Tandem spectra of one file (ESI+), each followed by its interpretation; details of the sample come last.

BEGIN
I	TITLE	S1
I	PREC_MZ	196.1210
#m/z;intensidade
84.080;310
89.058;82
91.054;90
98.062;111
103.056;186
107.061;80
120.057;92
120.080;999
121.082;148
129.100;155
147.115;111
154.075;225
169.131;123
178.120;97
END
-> Precursor loses C3H6 to 154.075. No confident formula. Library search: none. RT 0.6 min.

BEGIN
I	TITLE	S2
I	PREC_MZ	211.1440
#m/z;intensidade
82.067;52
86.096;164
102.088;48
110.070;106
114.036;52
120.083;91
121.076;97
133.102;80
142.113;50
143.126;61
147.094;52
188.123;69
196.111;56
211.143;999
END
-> Tentative composition C11H19N2O2+. RT 0.6 min.

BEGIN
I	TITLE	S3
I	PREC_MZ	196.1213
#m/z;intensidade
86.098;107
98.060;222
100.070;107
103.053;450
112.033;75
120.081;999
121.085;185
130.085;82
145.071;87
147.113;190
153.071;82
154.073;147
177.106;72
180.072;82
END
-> Precursor loses C3H6 to 154.073. No confident formula. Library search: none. RT 0.6 min.

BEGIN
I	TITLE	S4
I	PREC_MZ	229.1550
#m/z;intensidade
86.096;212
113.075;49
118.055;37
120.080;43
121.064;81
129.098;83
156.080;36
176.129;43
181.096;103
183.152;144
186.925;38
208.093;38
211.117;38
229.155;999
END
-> The ion is C11H21N2O3+. This scan alone may not settle the call. RT 0.7 min.

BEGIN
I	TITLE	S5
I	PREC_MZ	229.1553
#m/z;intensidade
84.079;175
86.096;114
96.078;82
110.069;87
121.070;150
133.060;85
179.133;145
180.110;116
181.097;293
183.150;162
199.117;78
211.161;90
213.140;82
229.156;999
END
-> Tentative composition C11H21N2O3+. This scan alone may not settle the call. RT 0.7 min.

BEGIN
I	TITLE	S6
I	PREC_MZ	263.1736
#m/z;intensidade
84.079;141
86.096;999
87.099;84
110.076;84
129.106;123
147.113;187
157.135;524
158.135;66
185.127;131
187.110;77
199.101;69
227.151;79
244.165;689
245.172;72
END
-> Precursor loses C6H6 to 185.127. By mass alone: 157.135 C8H17N2O+, 86.096 C5H12N+, 84.079 C5H10N+. Possible markers: 86.096 (leucine or isoleucine immonium). No confident formula. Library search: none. RT 0.7 min.

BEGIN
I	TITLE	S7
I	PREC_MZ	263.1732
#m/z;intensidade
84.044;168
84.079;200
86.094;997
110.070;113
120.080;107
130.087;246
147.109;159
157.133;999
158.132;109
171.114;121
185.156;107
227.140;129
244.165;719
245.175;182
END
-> By mass alone: 130.087 C6H12NO2+. No confident formula. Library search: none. RT 0.7 min.

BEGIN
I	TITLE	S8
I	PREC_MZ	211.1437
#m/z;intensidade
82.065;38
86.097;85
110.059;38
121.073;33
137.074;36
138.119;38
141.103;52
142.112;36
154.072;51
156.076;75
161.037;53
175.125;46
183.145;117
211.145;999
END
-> Tentative composition C11H19N2O2+. This scan alone may not settle the call. RT 0.7 min.

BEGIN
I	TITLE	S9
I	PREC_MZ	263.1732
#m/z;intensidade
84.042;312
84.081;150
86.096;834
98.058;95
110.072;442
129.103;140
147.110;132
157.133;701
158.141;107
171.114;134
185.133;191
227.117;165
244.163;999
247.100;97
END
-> By mass alone: 129.103 C6H13N2O+, 86.096 C5H12N+, 84.081 C5H10N+. Possible markers: 86.096 (leucine or isoleucine immonium), 84.081 (lysine or pipecolate immonium). No confident formula. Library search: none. RT 0.7 min.

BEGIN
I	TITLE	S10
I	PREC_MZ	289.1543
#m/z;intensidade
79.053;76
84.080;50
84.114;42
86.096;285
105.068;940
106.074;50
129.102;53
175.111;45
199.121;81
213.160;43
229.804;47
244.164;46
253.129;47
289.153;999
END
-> Tentative composition C16H21N2O3+. RT 0.7 min.
Fragment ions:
  79.053 = C6H7+
  84.080 = C5H10N+
  86.096 = C5H12N+
  105.068 = C8H9+
  129.102 = C6H13N2O+
  175.111 = C12H15O+
  199.121 = C13H15N2+ (loss of C3H6O3)
  289.153 = C16H21N2O3+ precursor

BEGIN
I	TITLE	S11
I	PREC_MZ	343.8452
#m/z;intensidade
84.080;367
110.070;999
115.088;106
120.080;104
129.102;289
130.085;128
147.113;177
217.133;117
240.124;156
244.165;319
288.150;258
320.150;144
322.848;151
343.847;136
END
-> By mass alone: 115.088 C5H11N2O+, 84.080 C5H10N+. Possible markers: 84.080 (lysine or pipecolate immonium). No confident formula. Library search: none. RT 0.7 min.

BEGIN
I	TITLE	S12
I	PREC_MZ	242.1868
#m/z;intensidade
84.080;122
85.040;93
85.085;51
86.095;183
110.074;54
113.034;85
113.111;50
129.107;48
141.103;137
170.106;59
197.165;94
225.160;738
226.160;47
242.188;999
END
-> C12H24N3O2+; most likely C12H23N3O2 as [M+H]+. No structure assigned. This scan alone may not settle the call. RT 0.7 min.
Fragment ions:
  84.080 = C5H10N+
  85.040 = C3H5N2O+
  86.095 = C5H12N+
  113.034 = C4H5N2O2+
  141.103 = C7H13N2O+
  197.165 = C11H21N2O+ (loss of CH3NO)
  225.160 = C12H21N2O2+ (loss of NH3)
  242.188 = C12H24N3O2+ precursor

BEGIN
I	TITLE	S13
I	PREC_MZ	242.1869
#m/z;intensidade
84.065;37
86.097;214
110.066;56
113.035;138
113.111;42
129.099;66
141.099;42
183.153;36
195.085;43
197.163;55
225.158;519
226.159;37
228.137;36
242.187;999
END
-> Tentative composition C12H24N3O2+. This scan alone may not settle the call. RT 0.8 min.
Fragment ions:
  86.097 = C5H12N+
  113.035 = C4H5N2O2+
  197.163 = C11H21N2O+ (loss of CH3NO)
  225.158 = C12H21N2O2+ (loss of NH3)
  242.187 = C12H24N3O2+ precursor
Candidates, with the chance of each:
  H-Lys-Leu-OH, CC(C)CC(NC(=O)C(N)CCCCN)C(=O)O as [M+H-H2O]+ 0.22
  3-(4-aminobutyl)-6-(2-methylpropyl)piperazine-2,5-dione, CC(C)CC1NC(=O)C(CCCCN)NC1=O as [M+H]+ 0.03
  not listed 0.75

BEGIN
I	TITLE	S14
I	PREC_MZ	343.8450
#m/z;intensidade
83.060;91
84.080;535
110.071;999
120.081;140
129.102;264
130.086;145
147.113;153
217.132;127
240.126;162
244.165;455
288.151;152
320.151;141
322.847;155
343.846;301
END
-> By mass alone: 120.081 C8H10N+, 84.080 C5H10N+, 83.060 C4H7N2+. Possible markers: 84.080 (lysine or pipecolate immonium). No confident formula. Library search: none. RT 0.8 min.

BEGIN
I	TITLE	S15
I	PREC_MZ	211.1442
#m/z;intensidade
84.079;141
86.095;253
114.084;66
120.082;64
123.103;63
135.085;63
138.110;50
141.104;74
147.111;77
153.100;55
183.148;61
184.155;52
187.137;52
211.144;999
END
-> Tentative composition C11H19N2O2+. RT 0.8 min.

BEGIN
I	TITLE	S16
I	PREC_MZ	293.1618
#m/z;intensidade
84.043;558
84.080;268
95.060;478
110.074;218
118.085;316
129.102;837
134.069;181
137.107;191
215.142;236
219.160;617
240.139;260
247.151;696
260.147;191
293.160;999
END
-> Tentative composition C14H21N4O3+. RT 0.8 min.
Fragment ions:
  84.043 = C4H6NO+
  84.080 = C5H10N+
  95.060 = C5H7N2+
  129.102 = C6H13N2O+
  137.107 = C8H13N2+
  219.160 = C12H19N4+ (loss of C2H2O3)
  293.160 = C14H21N4O3+ precursor

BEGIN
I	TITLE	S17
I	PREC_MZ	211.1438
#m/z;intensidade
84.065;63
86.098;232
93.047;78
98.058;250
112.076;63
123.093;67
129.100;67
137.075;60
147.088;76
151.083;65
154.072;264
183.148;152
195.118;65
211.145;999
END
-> Tentative composition C11H19N2O2+. RT 0.8 min.

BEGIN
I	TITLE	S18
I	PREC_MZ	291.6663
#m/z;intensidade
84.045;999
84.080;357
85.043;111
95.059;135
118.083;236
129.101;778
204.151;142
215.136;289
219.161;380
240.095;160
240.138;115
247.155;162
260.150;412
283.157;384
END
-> By mass alone: 84.080 C5H10N+, 84.045 C4H6NO+. Possible markers: 84.080 (lysine or pipecolate immonium), 84.045 (glutamate or glutamine fragment). No confident formula. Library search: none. RT 0.8 min.

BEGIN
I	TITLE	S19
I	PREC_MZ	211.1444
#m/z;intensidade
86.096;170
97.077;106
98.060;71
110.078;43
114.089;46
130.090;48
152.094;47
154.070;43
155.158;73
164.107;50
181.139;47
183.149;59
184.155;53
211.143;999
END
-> Tentatively Cyclo(proline-leucine), CC(C)CC1NC(=O)C2CCCN2C1=O or a related isomer (C11H18N2O2, [M+H]+). Likely class: Carboxylic acids and derivatives. RT 0.8 min.
Fragment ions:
  86.096 = C5H12N+
  97.077 = C5H9N2+
  98.060 = C5H8NO+
  114.089 = C6H12NO+ (loss of C5H7NO)
  164.107 = C10H14NO+ (loss of CH5NO)
  183.149 = C10H19N2O+ (loss of CO)
  211.143 = C11H19N2O2+ precursor
Candidates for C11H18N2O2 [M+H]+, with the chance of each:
  Cyclo(proline-leucine), CC(C)CC1NC(=O)C2CCCN2C1=O 0.56
  CCCCC1NC(=O)C2CCCN2C1=O 0.03
  not listed 0.41

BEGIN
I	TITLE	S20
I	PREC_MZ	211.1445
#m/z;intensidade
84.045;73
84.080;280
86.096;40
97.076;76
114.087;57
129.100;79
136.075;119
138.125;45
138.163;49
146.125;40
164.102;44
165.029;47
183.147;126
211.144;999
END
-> Tentative composition C11H19N2O2+. RT 0.8 min.
Fragment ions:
  84.045 = C4H6NO+
  84.080 = C5H10N+
  86.096 = C5H12N+
  97.076 = C5H9N2+
  129.100 = C6H13N2O+ (loss of C5H6O)
  136.075 = C8H10NO+ (loss of C3H9NO)
  211.144 = C11H19N2O2+ precursor

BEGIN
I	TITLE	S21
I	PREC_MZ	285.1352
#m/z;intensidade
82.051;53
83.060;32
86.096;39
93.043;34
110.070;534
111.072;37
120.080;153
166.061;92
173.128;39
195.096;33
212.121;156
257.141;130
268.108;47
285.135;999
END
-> Tentatively CYCLO(-HIS-PHE), O=C1NC(Cc2cnc[nH]2)C(=O)NC1Cc1ccccc1 or a related isomer (C15H16N4O2, [M+H]+). Likely class: Carboxylic acids and derivatives. RT 0.8 min.
Fragment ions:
  83.060 = C4H7N2+
  86.096 = C5H12N+
  93.043 = C5H5N2+
  110.070 = C5H8N3+
  120.080 = C8H10N+
  166.061 = C7H8N3O2+
  257.141 = C14H17N4O+ (loss of CO)
  268.108 = C15H14N3O2+ (loss of NH3)
  285.135 = C15H17N4O2+ precursor
Candidates, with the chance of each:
  CYCLO(-HIS-PHE), O=C1NC(Cc2cnc[nH]2)C(=O)NC1Cc1ccccc1 as [M+H]+ 0.69
  Phe-his, NC(Cc1ccccc1)C(=O)NC(Cc1cnc[nH]1)C(=O)O as [M+H-H2O]+ 0.09
  not listed 0.22

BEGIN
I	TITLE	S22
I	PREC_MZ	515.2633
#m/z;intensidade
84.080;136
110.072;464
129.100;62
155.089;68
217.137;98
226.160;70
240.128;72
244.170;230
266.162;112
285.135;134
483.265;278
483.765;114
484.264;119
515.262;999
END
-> By mass alone: 84.080 C5H10N+. Possible markers: 84.080 (lysine or pipecolate immonium). No confident formula. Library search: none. RT 0.8 min.

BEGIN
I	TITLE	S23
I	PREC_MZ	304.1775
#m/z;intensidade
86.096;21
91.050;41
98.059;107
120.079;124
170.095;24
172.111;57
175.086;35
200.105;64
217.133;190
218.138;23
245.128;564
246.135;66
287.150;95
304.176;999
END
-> Likely N=C(N)NCCCC1NC(=O)C(Cc2ccccc2)NC1=O or a close isomer (C15H21N5O2, [M+H]+). Likely class: Carboxylic acids and derivatives. RT 0.9 min.
Fragment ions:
  91.050 = C2H7N2O2+
  98.059 = C5H8NO+
  120.079 = C8H10N+
  170.095 = C12H12N+
  172.111 = C12H14N+
  175.086 = C10H11N2O+
  217.133 = C13H17N2O+ (loss of C2H5N3O)
  245.128 = C14H17N2O2+ (loss of CH5N3)
  246.135 = C12H16N5O+ (loss of C3H6O)
  287.150 = C15H19N4O2+ (loss of NH3)
  304.176 = C15H22N5O2+ precursor
Candidates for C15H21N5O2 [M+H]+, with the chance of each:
  N=C(N)NCCCC1NC(=O)C(Cc2ccccc2)NC1=O 0.74
  not listed 0.26

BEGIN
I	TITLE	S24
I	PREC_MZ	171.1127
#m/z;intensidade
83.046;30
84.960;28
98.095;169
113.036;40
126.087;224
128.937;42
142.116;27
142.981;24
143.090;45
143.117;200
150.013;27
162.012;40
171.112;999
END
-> The ion is C8H15N2O2+. This scan alone may not settle the call. RT 0.9 min.

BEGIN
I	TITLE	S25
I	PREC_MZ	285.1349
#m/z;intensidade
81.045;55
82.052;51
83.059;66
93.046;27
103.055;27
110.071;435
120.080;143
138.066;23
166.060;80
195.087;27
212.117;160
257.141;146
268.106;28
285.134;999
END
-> Tentatively CYCLO(-HIS-PHE), O=C1NC(Cc2cnc[nH]2)C(=O)NC1Cc1ccccc1 or a related isomer (C15H16N4O2, [M+H]+). Likely class: Carboxylic acids and derivatives. RT 0.9 min.
Fragment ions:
  81.045 = C4H5N2+
  83.059 = C4H7N2+
  93.046 = C5H5N2+
  103.055 = C8H7+
  110.071 = C5H8N3+
  120.080 = C8H10N+
  138.066 = C6H8N3O+
  166.060 = C7H8N3O2+
  195.087 = C8H11N4O2+ (loss of C7H6)
  212.117 = C13H14N3+ (loss of C2H3NO2)
  257.141 = C14H17N4O+ (loss of CO)
  268.106 = C15H14N3O2+ (loss of NH3)
  285.134 = C15H17N4O2+ precursor
Candidates, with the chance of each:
  CYCLO(-HIS-PHE), O=C1NC(Cc2cnc[nH]2)C(=O)NC1Cc1ccccc1 as [M+H]+ 0.69
  Phe-his, NC(Cc1ccccc1)C(=O)NC(Cc1cnc[nH]1)C(=O)O as [M+H-H2O]+ 0.09
  not listed 0.22

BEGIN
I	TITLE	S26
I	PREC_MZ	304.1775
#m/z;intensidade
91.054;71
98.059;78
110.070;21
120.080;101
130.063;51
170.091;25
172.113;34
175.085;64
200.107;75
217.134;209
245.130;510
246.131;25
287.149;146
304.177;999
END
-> Likely N=C(N)NCCCC1NC(=O)C(Cc2ccccc2)NC1=O or a close isomer (C15H21N5O2, [M+H]+). Likely class: Carboxylic acids and derivatives. RT 0.9 min.
Fragment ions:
  91.054 = C7H7+
  98.059 = C5H8NO+
  110.070 = C5H8N3+
  120.080 = C8H10N+
  130.063 = C9H8N+
  170.091 = C7H12N3O2+
  172.113 = C12H14N+
  175.085 = C10H11N2O+
  200.107 = C13H14NO+
  217.134 = C13H17N2O+ (loss of C2H5N3O)
  245.130 = C14H17N2O2+ (loss of CH5N3)
  287.149 = C15H19N4O2+ (loss of NH3)
  304.177 = C15H22N5O2+ precursor
Candidates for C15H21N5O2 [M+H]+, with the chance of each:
  N=C(N)NCCCC1NC(=O)C(Cc2ccccc2)NC1=O 0.73
  not listed 0.27

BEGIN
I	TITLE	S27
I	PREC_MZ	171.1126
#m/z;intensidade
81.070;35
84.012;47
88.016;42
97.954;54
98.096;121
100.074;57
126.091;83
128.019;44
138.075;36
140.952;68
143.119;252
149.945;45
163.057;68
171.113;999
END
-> C8H15N2O2+; most likely C8H14N2O2 as [M+H]+. No structure assigned. RT 0.9 min.
Fragment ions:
  81.070 = C6H9+ (loss of C2H6N2O2)
  98.096 = C6H12N+ (loss of C2H3NO2)
  100.074 = C5H10NO+ (loss of C3H5NO)
  126.091 = C7H12NO+ (loss of CH3NO)
  143.119 = C7H15N2O+ (loss of CO)
  171.113 = C8H15N2O2+ precursor
Candidates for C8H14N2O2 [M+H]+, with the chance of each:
  2-methyl-5-propan-2-yl-2,5-dihydropyrazine-3,6-diol, CC1N=C(O)C(C(C)C)N=C1O 0.38
  CC1(C)NC2COCC2NC1=O 0.03
  3-amino-5-propan-2-ylpiperidine-2,6-dione, CC(C)C1CC(N)C(=O)NC1=O 0.03
  not listed 0.56

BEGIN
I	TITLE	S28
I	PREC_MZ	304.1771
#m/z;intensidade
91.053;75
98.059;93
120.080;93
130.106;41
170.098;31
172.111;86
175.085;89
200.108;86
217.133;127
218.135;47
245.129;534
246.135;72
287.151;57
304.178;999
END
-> Likely N=C(N)NCCCC1NC(=O)C(Cc2ccccc2)NC1=O or a close isomer (C15H21N5O2, [M+H]+). Likely class: Carboxylic acids and derivatives. RT 0.9 min.
Fragment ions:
  91.053 = C7H7+
  98.059 = C5H8NO+
  120.080 = C8H10N+
  172.111 = C12H14N+
  200.108 = C13H14NO+
  217.133 = C13H17N2O+ (loss of C2H5N3O)
  245.129 = C14H17N2O2+ (loss of CH5N3)
  287.151 = C15H19N4O2+ (loss of NH3)
  304.178 = C15H22N5O2+ precursor
Candidates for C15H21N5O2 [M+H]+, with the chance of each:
  N=C(N)NCCCC1NC(=O)C(Cc2ccccc2)NC1=O 0.76
  not listed 0.24

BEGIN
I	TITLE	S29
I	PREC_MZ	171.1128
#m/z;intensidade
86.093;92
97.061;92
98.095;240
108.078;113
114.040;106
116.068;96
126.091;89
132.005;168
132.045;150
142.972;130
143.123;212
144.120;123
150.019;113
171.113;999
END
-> Tentative composition C8H15N2O2+. RT 0.9 min.

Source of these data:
Study organism: Escherichia coli
Mass spectrometer: maXis 4G
Study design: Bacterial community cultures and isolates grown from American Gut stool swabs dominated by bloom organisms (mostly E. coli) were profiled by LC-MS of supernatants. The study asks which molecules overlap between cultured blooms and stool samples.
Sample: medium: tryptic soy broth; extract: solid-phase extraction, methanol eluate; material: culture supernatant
Data set: AMG Bloom Attack
